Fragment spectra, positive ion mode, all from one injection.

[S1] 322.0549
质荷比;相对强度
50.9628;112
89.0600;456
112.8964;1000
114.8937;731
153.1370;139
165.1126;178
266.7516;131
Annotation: Composition C10H13KN5O5+; not identified further. Another ion of the same compound would help confirm this. Some main peaks are unassigned, so the spectrum may be mixed. The spectrum may be mixed. It comes off at 310 s. Collision energy 35.

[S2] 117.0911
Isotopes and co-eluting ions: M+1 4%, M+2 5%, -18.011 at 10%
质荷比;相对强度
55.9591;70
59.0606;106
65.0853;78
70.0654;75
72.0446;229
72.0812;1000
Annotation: Ion formula probably C6H13O2+. Some main peaks are unassigned, so the spectrum may be mixed. It comes off at 307 s. Collision energy 35.

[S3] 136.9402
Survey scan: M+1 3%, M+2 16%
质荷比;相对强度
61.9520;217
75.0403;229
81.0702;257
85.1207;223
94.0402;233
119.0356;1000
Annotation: Unassigned. It comes off at 308 s. Collision energy 35.

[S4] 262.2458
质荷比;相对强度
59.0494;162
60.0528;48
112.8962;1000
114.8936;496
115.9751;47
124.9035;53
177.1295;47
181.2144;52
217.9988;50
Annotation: Composition C15H33O3+; not identified further. What was isolated is the M+1 isotope of that ion. The spectrum may be mixed. It comes off at 311 s. Collision energy 35.

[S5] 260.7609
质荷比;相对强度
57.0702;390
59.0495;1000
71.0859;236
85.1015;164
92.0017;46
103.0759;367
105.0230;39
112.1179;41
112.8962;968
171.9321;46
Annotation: No annotation. The spectrum may be mixed. It comes off at 307 s. Collision energy 35.

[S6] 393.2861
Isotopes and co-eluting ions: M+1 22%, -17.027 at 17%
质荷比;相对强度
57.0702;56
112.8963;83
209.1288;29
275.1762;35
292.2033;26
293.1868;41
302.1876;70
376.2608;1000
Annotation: [M+NH4]+ of C21H33N3O3; a weak lead is CC(C)(C)C(=O)Nc1cc(NC(=O)C(C)(C)C)cc(NC(=O)C(C)(C)C)c1 or something close to it. It comes off at 306 s. Collision energy 35.
Chance of each structure for C21H33N3O3 [M+NH4]+: CC(C)(C)C(=O)Nc1cc(NC(=O)C(C)(C)C)cc(NC(=O)C(C)(C)C)c1 (0.36); something else (0.64)
Assigned peaks: 376.2608: C21H34N3O3+ (NH3 lost); 293.1868: C16H25N2O3+ (C5H12N2 lost); 57.0702: C4H9+

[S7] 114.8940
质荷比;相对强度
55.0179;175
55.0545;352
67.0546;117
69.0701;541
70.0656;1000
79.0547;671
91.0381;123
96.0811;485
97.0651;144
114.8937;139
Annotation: Unknown. The spectrum may be mixed. It comes off at 312 s. Collision energy 35.

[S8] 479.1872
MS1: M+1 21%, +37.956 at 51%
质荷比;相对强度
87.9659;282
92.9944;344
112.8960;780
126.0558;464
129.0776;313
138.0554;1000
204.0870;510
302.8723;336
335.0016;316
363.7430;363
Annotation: Ion formula probably C19H31N2O12+. Some main peaks are unassigned, so the spectrum may be mixed. It comes off at 308 s. Collision energy 35.

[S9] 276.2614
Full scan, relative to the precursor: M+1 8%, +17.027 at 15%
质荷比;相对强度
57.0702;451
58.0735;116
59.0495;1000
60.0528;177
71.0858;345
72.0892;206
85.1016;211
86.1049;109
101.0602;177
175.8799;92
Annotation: Ion C16H35O3+, likely [M+H]+ of C16H34O3; structure open. What was isolated is the M+1 isotope of that ion. It comes off at 308 s. Collision energy 35.

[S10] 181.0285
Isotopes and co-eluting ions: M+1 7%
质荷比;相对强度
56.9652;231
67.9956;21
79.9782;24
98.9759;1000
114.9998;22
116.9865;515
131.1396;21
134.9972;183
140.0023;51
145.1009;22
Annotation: Likely inorganic or metal-containing ion. It comes off at 311 s. Collision energy 35.

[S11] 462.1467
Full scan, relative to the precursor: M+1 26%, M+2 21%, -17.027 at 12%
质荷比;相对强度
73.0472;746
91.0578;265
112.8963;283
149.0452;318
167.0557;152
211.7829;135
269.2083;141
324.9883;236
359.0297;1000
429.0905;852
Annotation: Likely siloxane background ion. It comes off at 310 s. Collision energy 35.

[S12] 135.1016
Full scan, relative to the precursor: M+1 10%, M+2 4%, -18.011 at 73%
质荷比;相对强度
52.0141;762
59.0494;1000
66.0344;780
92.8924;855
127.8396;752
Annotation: Ion C6H15O3+, likely [M+H]+ of C6H14O3; structure open. Some main peaks are unassigned, so the spectrum may be mixed. It comes off at 306 s. Collision energy 35.

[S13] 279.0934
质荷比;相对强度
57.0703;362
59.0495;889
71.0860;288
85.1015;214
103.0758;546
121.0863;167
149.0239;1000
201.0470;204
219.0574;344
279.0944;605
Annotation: Ion formula probably C18H16OP+. The spectrum may be mixed. It comes off at 310 s. Collision energy 35.

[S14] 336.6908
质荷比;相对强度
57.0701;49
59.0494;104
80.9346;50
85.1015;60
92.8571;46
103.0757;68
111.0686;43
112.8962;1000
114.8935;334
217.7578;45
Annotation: Likely inorganic or metal-containing ion. It comes off at 306 s. Collision energy 35.

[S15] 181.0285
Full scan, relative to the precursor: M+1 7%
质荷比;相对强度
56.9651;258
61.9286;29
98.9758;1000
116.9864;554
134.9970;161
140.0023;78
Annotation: Likely inorganic or metal-containing ion. It comes off at 306 s. Collision energy 35.

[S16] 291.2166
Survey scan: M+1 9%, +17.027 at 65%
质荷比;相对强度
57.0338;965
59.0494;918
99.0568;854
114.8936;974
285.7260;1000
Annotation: Ion formula probably C15H31O5+. Some main peaks are unassigned, so the spectrum may be mixed. It comes off at 307 s. Collision energy 35.

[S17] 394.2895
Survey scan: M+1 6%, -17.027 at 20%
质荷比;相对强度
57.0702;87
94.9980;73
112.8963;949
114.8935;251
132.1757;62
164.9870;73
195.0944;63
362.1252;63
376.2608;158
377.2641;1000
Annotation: Ion formula probably C21H37N4O3+. What was isolated is the M+1 isotope of that ion. It comes off at 307 s. Collision energy 35.

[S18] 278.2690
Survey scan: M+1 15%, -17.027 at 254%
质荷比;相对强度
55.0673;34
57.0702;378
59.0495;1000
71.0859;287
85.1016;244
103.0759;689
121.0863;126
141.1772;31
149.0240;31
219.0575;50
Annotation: [M+NH4]+ of C15H32O3; a weak lead is 1-[2-(2-methoxyethoxy)ethoxy]decane, CCCCCCCCCCOCCOCCOC or something close to it. It comes off at 308 s. Collision energy 35.
Chance of each structure for C15H32O3 [M+NH4]+: 1-[2-(2-methoxyethoxy)ethoxy]decane, CCCCCCCCCCOCCOCCOC (0.52); 2-(1-decoxypropan-2-yloxy)ethanol, CCCCCCCCCCOCC(C)OCCO (0.04); something else (0.44)
Assigned peaks: 121.0863: C5H13O3+ (C10H23N lost); 103.0759: C5H11O2+ (C10H25NO lost); 85.1016: C6H13+ (C9H23NO3 lost); 71.0859: C5H11+; 59.0495: C3H7O+; 57.0702: C4H9+

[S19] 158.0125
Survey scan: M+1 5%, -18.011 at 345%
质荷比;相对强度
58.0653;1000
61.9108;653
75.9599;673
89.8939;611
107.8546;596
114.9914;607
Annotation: Likely inorganic or metal-containing ion. It comes off at 312 s. Collision energy 35.

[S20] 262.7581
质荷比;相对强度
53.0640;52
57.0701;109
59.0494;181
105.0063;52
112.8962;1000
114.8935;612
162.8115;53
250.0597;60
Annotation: No annotation. The spectrum may be mixed. It comes off at 312 s. Collision energy 35.

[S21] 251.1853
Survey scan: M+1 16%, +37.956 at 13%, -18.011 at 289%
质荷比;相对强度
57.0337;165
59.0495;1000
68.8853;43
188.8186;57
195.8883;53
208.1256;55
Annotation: [M+H]+ of C12H26O5; best candidate, uncertain: Tetrapropylene glycol, CC(O)COC(C)COC(C)COC(C)CO. It comes off at 310 s. Collision energy 35.
Chance of each structure for C12H26O5 [M+H]+: Tetrapropylene glycol, CC(O)COC(C)COC(C)COC(C)CO (0.65); CC(O)COC(C)COCC(C)OCC(C)O (0.06); something else (0.29)
Assigned peaks: 59.0495: C3H7O+ (C9H20O4 lost); 57.0337: C3H5O+ (C9H22O4 lost)

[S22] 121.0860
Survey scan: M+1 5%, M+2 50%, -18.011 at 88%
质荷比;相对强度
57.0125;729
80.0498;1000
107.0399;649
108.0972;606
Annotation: Ion C5H13O3+, likely [M+H]+ of C5H12O3; structure open. Some main peaks are unassigned, so the spectrum may be mixed. It comes off at 309 s. Collision energy 35.

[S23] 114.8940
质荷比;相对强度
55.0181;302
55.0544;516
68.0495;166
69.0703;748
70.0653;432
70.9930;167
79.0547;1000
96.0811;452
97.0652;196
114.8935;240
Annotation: Unassigned. It comes off at 307 s. Collision energy 35.

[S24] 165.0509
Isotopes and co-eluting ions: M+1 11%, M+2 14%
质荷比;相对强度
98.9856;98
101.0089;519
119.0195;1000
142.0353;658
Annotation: Likely magnesium adduct ion: MgC6H9N2O2+. It comes off at 306 s. Collision energy 35.

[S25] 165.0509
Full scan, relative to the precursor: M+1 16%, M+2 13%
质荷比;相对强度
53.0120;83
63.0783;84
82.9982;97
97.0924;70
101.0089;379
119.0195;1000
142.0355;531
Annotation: Likely magnesium adduct ion: MgC6H9N2O2+. It comes off at 312 s. Collision energy 35.

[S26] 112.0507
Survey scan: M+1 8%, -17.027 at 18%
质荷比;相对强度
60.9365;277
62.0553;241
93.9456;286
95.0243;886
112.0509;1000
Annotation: Ion C4H6N3O+, likely [M+H]+ of C4H5N3O; structure open. It comes off at 312 s. Collision energy 35.
Chance of each structure for C4H5N3O [M+H]+: Cytosine, N=c1ccnc(O)[nH]1 (0.34); something else (0.66)
Assigned peaks: 112.0509: precursor; 95.0243: C4H3N2O+ (NH3 lost)

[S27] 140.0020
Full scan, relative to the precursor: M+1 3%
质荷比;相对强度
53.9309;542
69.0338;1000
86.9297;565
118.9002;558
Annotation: Likely inorganic or metal-containing ion. It comes off at 306 s. Collision energy 35.

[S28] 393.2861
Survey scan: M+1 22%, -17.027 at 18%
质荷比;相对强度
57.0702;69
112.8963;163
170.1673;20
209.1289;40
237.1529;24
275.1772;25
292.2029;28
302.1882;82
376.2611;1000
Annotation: [M+NH4]+ of C21H33N3O3; a weak lead is CC(C)(C)C(=O)Nc1cc(NC(=O)C(C)(C)C)cc(NC(=O)C(C)(C)C)c1 or something close to it. Class: Benzene and substituted derivatives. It comes off at 311 s. Collision energy 35.
Chance of each structure for C21H33N3O3 [M+NH4]+: CC(C)(C)C(=O)Nc1cc(NC(=O)C(C)(C)C)cc(NC(=O)C(C)(C)C)c1 (0.36); something else (0.64)
Assigned peaks: 376.2611: C21H34N3O3+ (NH3 lost); 209.1289: C11H17N2O2+ (C10H20N2O lost); 57.0702: C4H9+

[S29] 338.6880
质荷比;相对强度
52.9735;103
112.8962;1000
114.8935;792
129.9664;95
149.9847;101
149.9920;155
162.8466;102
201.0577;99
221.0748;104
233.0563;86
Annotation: Likely inorganic or metal-containing ion. It comes off at 309 s. Collision energy 35.

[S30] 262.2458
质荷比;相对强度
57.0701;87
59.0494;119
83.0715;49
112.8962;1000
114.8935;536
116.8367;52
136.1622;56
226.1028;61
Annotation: Composition C15H33O3+; not identified further. What was isolated is the M+1 isotope of that ion. The spectrum may be mixed. It comes off at 306 s. Collision energy 35.

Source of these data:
Organism or sample type: Vibrio cholerae
Acquired on: Thermo Fusion Orbitrap
Method: hilic pos
Material: bacterial cells
Strain: N16961 background
Sample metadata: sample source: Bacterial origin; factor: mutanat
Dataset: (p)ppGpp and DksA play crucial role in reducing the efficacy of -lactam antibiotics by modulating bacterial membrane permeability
